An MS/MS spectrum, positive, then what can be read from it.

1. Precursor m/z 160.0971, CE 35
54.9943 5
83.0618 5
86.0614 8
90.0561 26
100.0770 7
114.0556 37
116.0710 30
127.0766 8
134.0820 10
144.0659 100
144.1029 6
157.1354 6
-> Ion C7H14NO3+, likely [M+H]+ of C7H13NO3; structure open. Elutes at 3.3 min.
Peaks: 86.0614: C4H8NO+ | 90.0561: C3H8NO2+ | 100.0770: C5H10NO+ | 114.0556: C5H8NO2+ | 116.0710: C5H10NO2+ | 134.0820: C5H12NO3+ | 144.0659: C6H10NO3+

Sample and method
Source: Mus musculus
MS platform: Thermo Q Exactive Orbitrap
Preparation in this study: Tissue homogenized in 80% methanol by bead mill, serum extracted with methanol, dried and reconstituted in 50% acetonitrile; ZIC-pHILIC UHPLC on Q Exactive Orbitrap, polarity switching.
Sample metadata: time: embryonic day 12; health: diabetic pregnancy (hyperglycemic); genotype: Akita diabetic dam; treatment: 13C-glucose infusion of dam for 3 hours; material: fetal heart
Data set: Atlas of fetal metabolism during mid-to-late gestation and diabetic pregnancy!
